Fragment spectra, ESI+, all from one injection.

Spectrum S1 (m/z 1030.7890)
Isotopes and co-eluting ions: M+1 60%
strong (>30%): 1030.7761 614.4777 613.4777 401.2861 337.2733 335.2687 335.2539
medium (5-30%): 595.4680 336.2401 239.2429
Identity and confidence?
[M+Na]+ of C59H110NO9P; a weak lead is CCCCCCC=CCCCCCCCCCC(=O)OCC(COP(=O)(O)OCCNC(=O)CCCCCCCC=CCCCCCCCC)OC(=O)CCCCCCCC=CCCCCCCCC or something close to it. Class: Glycerophospholipids. Another ion of the same compound would help confirm this. Retention 379 s. Collision energy 20.
Peaks:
335.2539 C19H36NaO3+
1030.7761 C59H110NNaO9P+ (precursor)

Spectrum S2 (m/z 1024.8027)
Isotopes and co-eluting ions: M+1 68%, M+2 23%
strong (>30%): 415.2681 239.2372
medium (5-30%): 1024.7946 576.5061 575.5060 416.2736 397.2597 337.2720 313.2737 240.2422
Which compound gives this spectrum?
[M+NH4]+ of C59H106O12; a weak lead is CCCCCC=CCC=CCCCCCCCC(=O)OCC(COC1OC(C(=O)O)C(O)C(O)C1OC(=O)CCCCCCCCCCCCCCC)OC(=O)CCCCCCCCCCCCCCC or something close to it. Class: Organooxygen compounds. Retention 384 s. Collision energy 20.
Chance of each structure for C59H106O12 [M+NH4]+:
CCCCCC=CCC=CCCCCCCCC(=O)OCC(COC1OC(C(=O)O)C(O)C(O)C1OC(=O)CCCCCCCCCCCCCCC)OC(=O)CCCCCCCCCCCCCCC (0.50)
CCCCCC=CCC=CCCCCCCCC(=O)OC(COC(=O)CCCCCCCCCCCCCCC)COC1OC(C(=O)O)C(O)C(O)C1OC(=O)CCCCCCCCCCCCCCC (in silico) (0.03)
something else (0.47)
Peaks:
239.2372 C16H31O+
313.2737 C19H37O3+
337.2720 C21H37O3+
397.2597 C22H37O6+
415.2681 C22H39O7+
575.5060 C37H67O4+
1024.7946 C59H110NO12+ (precursor)

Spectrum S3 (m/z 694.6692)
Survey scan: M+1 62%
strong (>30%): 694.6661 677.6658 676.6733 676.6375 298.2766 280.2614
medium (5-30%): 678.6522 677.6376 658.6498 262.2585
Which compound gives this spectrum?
Ion formula probably C44H88NO4+. This scan alone may not settle the call. Retention 386 s. Collision energy 20.
Peaks:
280.2614 C18H34NO+
298.2766 C18H36NO2+
658.6498 C44H84NO2+
677.6376 C44H85O4+
694.6661 C44H88NO4+ (precursor)

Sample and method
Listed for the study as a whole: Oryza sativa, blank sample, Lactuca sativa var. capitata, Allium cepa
MS platform: Waters Xevo G2 Q-Tof
This injection: cultivar: Berkeley; organism: Lactuca sativa var. capitata; tissue: leaf, stem; growth med: soil (promix and vermiculite)
Dataset: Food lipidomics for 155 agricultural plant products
